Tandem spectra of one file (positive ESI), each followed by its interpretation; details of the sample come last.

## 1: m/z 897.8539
33-100% | 575.5005 [C32H67N2O6+] / 577.5157 [C32H69N2O6+] / 601.5162 [C34H69N2O6+]
8-33% | 603.5290 [C34H71N2O6+]
0-8% | 239.2359 / 263.2365 / 265.2527 / 313.2729 / 339.2887 / 857.7509
Assignment: Best ion formula, uncertain: C55H113N2O6+. Another ion of the same compound would help confirm this. RT 10.4 min.

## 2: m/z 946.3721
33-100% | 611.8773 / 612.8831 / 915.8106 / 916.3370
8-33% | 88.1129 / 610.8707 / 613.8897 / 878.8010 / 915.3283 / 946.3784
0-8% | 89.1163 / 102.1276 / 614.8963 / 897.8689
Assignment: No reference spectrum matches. No formula scored well. Neutral losses: CH5N to 915.3283. Fragments with one fitting formula: 88.1129 C5H14N+. RT 10.5 min.

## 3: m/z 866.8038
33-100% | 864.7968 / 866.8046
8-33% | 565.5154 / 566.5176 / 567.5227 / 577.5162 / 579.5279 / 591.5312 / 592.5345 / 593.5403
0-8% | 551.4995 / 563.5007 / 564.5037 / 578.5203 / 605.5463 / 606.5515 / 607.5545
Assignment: Ion formula C54H106NO6+; adduct and structure open. What was isolated is the M+2 isotope of that ion. RT 10.8 min.

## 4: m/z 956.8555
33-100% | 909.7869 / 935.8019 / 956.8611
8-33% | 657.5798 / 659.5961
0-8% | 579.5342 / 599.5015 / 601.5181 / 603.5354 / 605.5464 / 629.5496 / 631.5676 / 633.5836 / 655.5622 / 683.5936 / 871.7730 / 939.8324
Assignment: Ion formula C61H114NO6+; adduct and structure open. RT 10.9 min.

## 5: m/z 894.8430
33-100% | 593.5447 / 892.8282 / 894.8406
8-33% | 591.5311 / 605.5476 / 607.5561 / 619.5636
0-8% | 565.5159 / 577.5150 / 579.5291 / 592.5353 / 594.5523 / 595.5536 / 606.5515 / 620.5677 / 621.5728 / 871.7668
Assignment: Ion formula C56H112NO6+; adduct and structure open. RT 11.0 min.

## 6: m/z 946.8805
33-100% | 946.8766 [C60H116NO6+ (precursor)]
8-33% | 565.5530 [C37H73O3+] / 575.5010 [C37H67O4+] / 591.5694 [C39H75O3+] / 647.5941 [C42H79O4+] / 649.6093 [C42H81O4+] / 673.6077 [C44H81O4+] / 758.5670 / 864.8335 [C55H110NO5+ loss of C5H6O]
0-8% | 413.2639 / 561.4883 / 563.5374 [C37H71O3+] / 577.5172 [C37H69O4+] / 579.5327 [C37H71O4+] / 589.5187 [C38H69O4+] / 603.5329 [C39H71O4+] / 605.5444 / 645.5809 [C42H77O4+] / 659.5938 [C43H79O4+] / 661.6077 / 675.6333 / 847.8082 [C55H107O5+ loss of C5H9NO]
Assignment: Ion formula C60H116NO6+; adduct and structure open. Class: Glycerolipids. RT 11.3 min.

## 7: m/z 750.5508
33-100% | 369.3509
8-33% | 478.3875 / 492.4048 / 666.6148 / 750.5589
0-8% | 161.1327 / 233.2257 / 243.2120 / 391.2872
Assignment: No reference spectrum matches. Ranked ion formulas (unconfirmed): C43H76NO9+, score 0.55. Top candidate: [M+H]+ of C43H75NO9. Under C43H76NO9+: fragments: 492.4048 C30H54NO4+, 478.3875 C29H52NO4+, 369.3509 C27H45+. RT 11.3 min.

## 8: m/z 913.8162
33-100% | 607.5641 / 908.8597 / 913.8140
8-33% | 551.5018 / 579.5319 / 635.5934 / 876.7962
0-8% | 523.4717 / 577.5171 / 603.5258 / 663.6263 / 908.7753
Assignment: Ion formula C57H110NaO6+; adduct and structure open. RT 11.4 min.

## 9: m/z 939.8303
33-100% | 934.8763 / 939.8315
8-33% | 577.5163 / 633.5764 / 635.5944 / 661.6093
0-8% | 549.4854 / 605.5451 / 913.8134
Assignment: Ion formula C59H112NaO6+; adduct and structure open. Another ion of the same compound would help confirm this. RT 11.4 min.

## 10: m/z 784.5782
33-100% | 184.0732 [C5H15NO4P+] / 369.3506 [C27H45+] / 760.5801 / 784.5834 [C44H83NO8P+ (precursor)]
8-33% | 670.6444
0-8% | 149.0203 / 185.0753 / 219.0900 / 229.1912 / 243.2126 / 247.2351 / 279.0909 / 287.2728 / 760.6391
Assignment: A weak lead: PC 36:3, C44H82NO8P, [M+H]+. RT 11.4 min.

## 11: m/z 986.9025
33-100% | 986.9093 [C63H120NO6+ (precursor)]
8-33% | 601.5193 [C39H69O4+] / 687.6289 [C45H83O4+] / 689.6446 [C45H85O4+] / 965.8502
0-8% | 603.5331 [C39H71O4+] / 659.5973 / 661.6115 / 685.6104 / 960.8934 [C61H118NO6+ loss of C2H2] / 969.8838 [C63H117O6+ loss of NH3] / 983.7471
Assignment: Ion formula C63H120NO6+; adduct and structure open. Class: Glycerolipids. RT 11.4 min.

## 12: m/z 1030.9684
33-100% | 986.9089 [C63H120NO6+ loss of C3H8]
8-33% | 601.5173 / 687.6277 [C45H83O4+] / 689.6414 [C45H85O4+]
0-8% | 603.5339 / 965.8516 / 969.8860 / 1030.9658 [C66H128NO6+ (precursor)]
Assignment: Best ion formula, uncertain: C66H128NO6+. RT 11.4 min.

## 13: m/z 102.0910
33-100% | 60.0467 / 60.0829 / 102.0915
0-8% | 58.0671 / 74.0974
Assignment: Best ion formula, uncertain: C5H12NO+. RT 12.4 min.

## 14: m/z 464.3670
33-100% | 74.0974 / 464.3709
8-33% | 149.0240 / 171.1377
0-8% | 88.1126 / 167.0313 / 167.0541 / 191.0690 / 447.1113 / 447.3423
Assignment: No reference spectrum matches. Ranked ion formulas (unconfirmed): C23H50N3O6+, score 0.15. Fragments with one fitting formula: 88.1126 C5H14N+, 74.0974 C4H12N+. RT 16.6 min.

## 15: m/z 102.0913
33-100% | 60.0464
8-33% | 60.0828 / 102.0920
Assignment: Best ion formula, uncertain: C5H12NO+. Much of the strong signal is not assigned to this ion. RT 18.1 min.

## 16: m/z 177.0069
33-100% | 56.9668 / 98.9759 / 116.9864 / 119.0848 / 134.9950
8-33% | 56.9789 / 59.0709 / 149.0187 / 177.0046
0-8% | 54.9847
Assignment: Likely calcium adduct ion: CaC4H9O5+. RT 18.4 min.

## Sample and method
Study design: Human plasma lipidomics after dietary interventions: a saturated versus monounsaturated fat diet for 4 weeks, or overfeeding for 2 weeks. Runs are mostly individual plasma samples plus reference pooled samples.
Run type: pooled QC
Data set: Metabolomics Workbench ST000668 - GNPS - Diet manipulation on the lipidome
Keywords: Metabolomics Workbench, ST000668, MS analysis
